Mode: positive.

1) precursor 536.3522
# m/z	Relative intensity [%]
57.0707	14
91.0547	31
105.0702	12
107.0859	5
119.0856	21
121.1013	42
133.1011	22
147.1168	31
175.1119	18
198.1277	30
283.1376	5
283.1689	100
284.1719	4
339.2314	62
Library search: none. Tentative formulas, best first: C37H46NO2+ (83% of fragment height). Top candidate: [M+H]+ of C37H45NO2. Assuming C37H46NO2+: fragments: 339.2314 C23H31O2+, 283.1689 C19H23O2+, 198.1277 C14H16N+, 175.1119 C12H15O+, 147.1168 C11H15+, 133.1011 C10H13+, 121.1013 C9H13+, 119.0856 C9H11+, 107.0859 C8H11+, 105.0702 C8H9+, 91.0547 C7H7+, 57.0707 C4H9+. CE 27.5.

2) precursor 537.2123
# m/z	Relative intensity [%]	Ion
91.0548	6	C7H7+
105.0702	7	C8H9+
115.0544	4	C9H7+
122.0365	6
137.0598	100	C8H9O2+
147.0806	5	C10H11O+
151.0391	13	C8H7O3+
161.0596	9	C10H9O2+
175.0752	20	C11H11O2+
187.0751	5	C12H11O2+
194.0727	5
237.0914	5	C16H13O2+
265.0864	11	C17H13O3+
285.1129	6	C17H17O4+
297.1125	22	C18H17O4+
309.1120	4	C19H17O4+
459.1781	6
Likely formula C30H32O9 ([M+H]+, ion C30H33O9+). CE 27.5.
Chance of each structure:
COc1cc(C2Oc3c(OC)cc(C4Oc5c(OC)cc(C=CCO)cc5C4CO)cc3C2CO)ccc1O as [M+H]+ 13%
COc1cc(C(O)C(CO)Oc2ccc(C3Oc4c(OC)cc(C=CCO)cc4C3CO)cc2OC)ccc1O as [M+H-H2O]+ 8%
something else 79%

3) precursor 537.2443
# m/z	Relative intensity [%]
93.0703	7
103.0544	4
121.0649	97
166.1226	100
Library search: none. Tentative formulas, best first: C26H37N2O10+ (100% of fragment height). Assuming C26H37N2O10+: assigned ions: 166.1226 C10H16NO+, 121.0649 C8H9O+, 103.0544 C8H7+, 93.0703 C7H9+. CE 27.5.

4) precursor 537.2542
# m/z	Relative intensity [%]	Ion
55.0549	15	C4H7+
67.0549	44	C5H7+
69.0341	22	C4H5O+
69.0706	27	C5H9+
71.0498	36	C4H7O+
79.0547	11	C6H7+
81.0341	21	C5H5O+
81.0704	71	C6H9+
83.0497	14	C5H7O+
85.0290	100	C4H5O2+
91.0546	19	C7H7+
93.0704	23	C7H9+
95.0496	17	C6H7O+
95.0860	23	C7H11+
99.0445	28	C5H7O2+
105.0704	21	C8H9+
107.0861	10	C8H11+
111.0446	11	C6H7O2+
115.0391	24	C5H7O3+
117.0549	15	C5H9O3+
119.0856	28	C9H11+
123.1168	30	C9H15+
127.0395	14	C6H7O3+
133.1011	11	C10H13+
137.0597	14	C8H9O2+
141.1275	11	C9H17O+
161.1319	32	C12H17+
175.1483	21	C13H19+
185.1327	10	C14H17+
193.1586	14	C13H21O+
203.1431	14	C14H19O+
221.1525	37
235.1698	17	C15H23O2+
239.1640	24	C14H23O3+
253.1792	26	C15H25O3+
271.1899	14	C15H27O4+
Best ion formula, uncertain: C24H41O13+. CE 27.5.

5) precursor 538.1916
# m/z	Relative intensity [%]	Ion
69.0342	24	C4H5O+
71.0291	7
85.0290	45	C4H5O2+
97.0289	17	C5H5O2+
119.0490	10	C8H7O+
123.0449	14	C7H7O2+
127.0389	10	C6H7O3+
130.0410	11	C9H6O+•
131.0491	58	C9H7O+
137.0598	50	C8H9O2+
147.0442	24	C9H7O2+
149.0598	14	C9H9O2+
150.0679	15	C9H10O2+•
155.0357	8
161.0599	34	C10H9O2+
162.0673	90	C10H10O2+•
163.0752	44	C10H11O2+
299.0931	10
330.1320	20	C15H22O8+•
359.1134	28	C19H19O7+ (C6H13NO5 lost)
376.1397	100	C19H22NO7+ (C6H10O5 lost)
428.2258	9
438.7083	9
478.9922	10
Best ion formula, uncertain: C25H32NO12+. CE 27.5.

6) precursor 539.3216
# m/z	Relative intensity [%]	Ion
89.0392	8	C7H5+
117.0337	20	C8H5O+
117.0549	6	C5H9O3+
145.0284	35	C9H5O2+
149.0599	8	C9H9O2+
158.0602	7
177.0546	100	C10H9O3+
186.0549	24
327.2520	7
Best ion formula, uncertain: C29H47O9+. CE 27.5.

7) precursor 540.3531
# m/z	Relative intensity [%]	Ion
57.0704	4	C4H9+
73.0291	4	C3H5O2+
89.0390	16	C7H5+
89.0603	5
117.0337	17	C8H5O+
145.0285	33	C9H5O2+
149.0602	15	C9H9O2+
149.1448	4
158.0596	6	C10H8NO+
173.9856	4
177.0546	100	C10H9O3+
186.0546	39	C11H8NO2+
250.8611	4
274.1900	5
311.2587	28	C19H35O3+
311.2896	6
328.6516	5
449.7164	5
488.6843	5
Best ion formula, uncertain: C29H50NO8+. CE 27.5.

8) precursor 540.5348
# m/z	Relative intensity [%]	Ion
57.0706	67	C4H9+
67.0546	18	C5H7+
70.0658	30	C4H8N+
71.0861	23	C5H11+
85.1187	15
88.0762	39	C4H10NO+
89.0601	74
102.0916	20	C5H12NO+
130.0863	20	C6H12NO2+
133.0860	75
220.2785	18
256.2635	72	C16H34NO+
283.2622	31
284.2968	29
308.8567	20
311.2944	58	C20H39O2+
327.2018	35
540.5325	100	C34H70NO3+ precursor
Best ion formula, uncertain: C34H70NO3+. CE 27.5.

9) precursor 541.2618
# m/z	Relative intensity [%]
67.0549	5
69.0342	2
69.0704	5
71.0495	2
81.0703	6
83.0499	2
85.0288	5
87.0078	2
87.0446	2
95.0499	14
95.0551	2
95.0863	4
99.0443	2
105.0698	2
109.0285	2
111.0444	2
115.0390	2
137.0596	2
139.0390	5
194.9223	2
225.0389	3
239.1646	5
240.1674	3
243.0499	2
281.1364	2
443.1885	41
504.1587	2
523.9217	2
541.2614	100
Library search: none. No confident formula. Small ions: 139.0390 C7H7O3+, 115.0390 C5H7O3+, 109.0285 C6H5O2+, 105.0698 C8H9+, 99.0443 C5H7O2+, 87.0078 C3H3O3+, 85.0288 C4H5O2+, 81.0703 C6H9+, 69.0704 C5H9+. CE 27.5.

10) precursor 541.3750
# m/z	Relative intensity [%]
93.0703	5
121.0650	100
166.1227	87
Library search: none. Tentative formulas, best first: C31H49N4O4+ (90% of fragment height). Small ions: 166.1227 C10H16NO+, 121.0650 C8H9O+. CE 27.5.

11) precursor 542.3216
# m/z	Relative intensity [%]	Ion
55.0551	23	C4H7+
57.0342	13	C3H5O+
57.0706	9	C4H9+
67.0550	43	C5H7+
69.0706	27	C5H9+
71.0736	13
79.0549	6	C6H7+
81.0705	45	C6H9+
83.0860	15	C6H11+
85.0653	4	C5H9O+
86.0970	87	C5H12N+
91.0546	9	C7H7+
93.0704	13	C7H9+
95.0860	31	C7H11+
97.1014	4	C7H13+
105.0705	5	C8H9+
107.0863	6	C8H11+
109.1015	12	C8H13+
121.1015	6	C9H13+
123.1172	7	C9H15+
133.1015	5	C10H13+
146.9817	100	C2H5NaO4P+
188.0084	18	C4H8NNaO4P+
337.2754	20
359.2537	7
483.2473	81	C23H41NaO7P+ (C3H9N lost)
542.3208	48	C26H50NNaO7P+ precursor
Probably LPC 18:2, C26H50NO7P, as [M+Na]+. CE 27.5.

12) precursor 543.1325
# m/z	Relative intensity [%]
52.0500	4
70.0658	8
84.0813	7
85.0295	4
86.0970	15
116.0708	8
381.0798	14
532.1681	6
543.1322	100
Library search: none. No confident formula. Neutral losses: C6H10O5 to 381.0798. Small ions: 116.0708 C5H10NO2+, 86.0970 C5H12N+, 84.0813 C5H10N+. Often a marker: 86.0970 (leucine or isoleucine immonium), 84.0813 (lysine or pipecolate immonium); isomers are possible. CE 27.5.

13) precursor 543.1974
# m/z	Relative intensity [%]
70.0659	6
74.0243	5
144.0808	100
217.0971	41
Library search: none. Tentative formulas, best first: C27H31N2O10+ (83% of fragment height). Assuming C27H31N2O10+: fragment formulas: 217.0971 C12H13N2O2+, 144.0808 C10H10N+, 74.0243 C2H4NO2+, 70.0659 C4H8N+. CE 27.5.

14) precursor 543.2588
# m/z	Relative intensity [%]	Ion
57.0706	22	C4H9+
67.0547	12	C5H7+
71.0498	13	C4H7O+
79.0547	11	C6H7+
80.9005	6
81.0341	15	C5H5O+
81.0706	10	C6H9+
85.0652	12	C5H9O+
91.0547	23	C7H7+
93.0703	9	C7H9+
95.0496	12	C6H7O+
95.0861	10	C7H11+
105.0704	11	C8H9+
109.0289	7	C6H5O2+
109.0653	15	C7H9O+
117.0700	27	C9H9+
119.0498	10	C8H7O+
121.0648	9	C8H9O+
131.0502	7	C9H7O+
137.0602	8	C8H9O2+
145.0648	17	C10H9O+
151.0754	87	C9H11O2+
163.0752	12	C10H11O2+
173.0599	50	C11H9O2+
175.1123	23	C12H15O+
187.1123	12	C13H15O+
203.1072	21	C13H15O2+
205.1243	7
233.1180	16	C14H17O3+
241.0776	8
243.1014	15	C15H15O3+
247.1320	12
261.1124	45	C15H17O4+
265.1423	8
279.1226	100	C15H19O5+
506.1631	7
Best ion formula, uncertain: C30H39O9+. CE 27.5.

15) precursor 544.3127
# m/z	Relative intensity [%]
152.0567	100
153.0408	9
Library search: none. No confident formula. CE 27.5.

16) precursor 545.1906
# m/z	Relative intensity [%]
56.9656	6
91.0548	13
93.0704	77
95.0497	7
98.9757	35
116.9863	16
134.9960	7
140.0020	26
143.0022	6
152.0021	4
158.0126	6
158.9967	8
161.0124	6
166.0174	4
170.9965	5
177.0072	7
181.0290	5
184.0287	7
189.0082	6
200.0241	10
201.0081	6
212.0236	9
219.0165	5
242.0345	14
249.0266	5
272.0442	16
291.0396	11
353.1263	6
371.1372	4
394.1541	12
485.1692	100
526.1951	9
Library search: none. No confident formula. Neutral losses: C2H4O2 to 485.1692. Small ions: 95.0497 C6H7O+, 93.0704 C7H9+, 91.0548 C7H7+. CE 27.5.

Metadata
Organism listed for the study: Ginkgo biloba
MS platform: Q Exactive
Title: Reference metabolome of Ginkgo biloba, several tissues, redundant spectra removed
